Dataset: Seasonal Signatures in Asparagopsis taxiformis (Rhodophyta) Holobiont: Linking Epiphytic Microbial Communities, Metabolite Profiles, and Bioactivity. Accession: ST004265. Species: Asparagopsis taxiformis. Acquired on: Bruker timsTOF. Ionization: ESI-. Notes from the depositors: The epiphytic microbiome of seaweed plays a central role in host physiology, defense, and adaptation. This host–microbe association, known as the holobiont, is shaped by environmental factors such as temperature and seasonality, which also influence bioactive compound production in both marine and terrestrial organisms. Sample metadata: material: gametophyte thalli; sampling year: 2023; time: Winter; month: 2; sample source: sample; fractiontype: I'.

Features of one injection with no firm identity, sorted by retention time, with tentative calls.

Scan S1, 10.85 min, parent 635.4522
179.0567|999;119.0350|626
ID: [M+CH3COO]- of C35H60O6; a weak lead is Daucosterol, CCC(CCC(C)C1CCC2C3CC=C4CC(OC5OC(CO)C(O)C(O)C5O)CCC4(C)C3CCC12C)C(C)C or something close to it. Likely class: Steroids and steroid derivatives. (p = 0.52).
Candidates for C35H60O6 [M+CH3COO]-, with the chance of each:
- Daucosterol, CCC(CCC(C)C1CCC2C3CC=C4CC(OC5OC(CO)C(O)C(O)C5O)CCC4(C)C3CCC12C)C(C)C: 0.52
- CCC(CCC(C)C1CCC2C1CCC1C3(C)CCC(OC4OC(CO)C(O)C(O)C4O)CC3=CCC21C)C(C)C: 0.04
- CCC(CCC(C)C1CCC2C3CC=C4CC(OC5OC(CO)C(O)C(O)C5O)CCC4(C)C3CC(C)C12)C(C)C: 0.04
- something else: 0.40
Peak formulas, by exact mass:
- 119.0350 C4H7O4-
- 179.0567 C6H11O6-

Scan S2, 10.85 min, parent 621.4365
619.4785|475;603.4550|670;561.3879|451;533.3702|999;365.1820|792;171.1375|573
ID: Tentative composition C36H61O8-. A better scan would help confirm this. Some main peaks are unassigned, so the spectrum may be mixed.

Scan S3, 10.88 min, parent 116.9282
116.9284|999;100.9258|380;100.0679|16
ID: Likely inorganic or metal-containing ion. A better scan would help confirm this. (p = 0.78)

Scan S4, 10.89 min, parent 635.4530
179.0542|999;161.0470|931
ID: Ion formula C37H63O8-; adduct and structure open. A better scan would help confirm this. Some main peaks are unassigned, so the spectrum may be mixed.

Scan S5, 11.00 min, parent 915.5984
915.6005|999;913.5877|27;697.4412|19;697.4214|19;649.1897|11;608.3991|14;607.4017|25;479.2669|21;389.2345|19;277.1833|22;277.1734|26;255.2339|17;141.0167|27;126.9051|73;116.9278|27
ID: Tentative composition C56H83O10-. A better scan would help confirm this.

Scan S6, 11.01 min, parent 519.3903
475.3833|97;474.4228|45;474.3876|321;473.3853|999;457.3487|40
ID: Tentative composition C28H55O8-. A better scan would help confirm this. (p = 0.80).
Peak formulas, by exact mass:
- 473.3853 C27H53O6- (loss of CH2O2)

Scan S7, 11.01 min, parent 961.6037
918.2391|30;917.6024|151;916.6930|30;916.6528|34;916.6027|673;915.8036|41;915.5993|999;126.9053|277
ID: Tentative composition C50H90O15P-. (p = 0.59).
Peak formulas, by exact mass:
- 915.5993 C49H88O13P- (loss of CH2O2)
- 916.6027 C49H89O13P-•

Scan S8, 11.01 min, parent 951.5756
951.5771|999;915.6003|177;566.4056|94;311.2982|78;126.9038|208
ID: Tentative composition C56H84ClO10-. Another ion of the same compound would help confirm this.
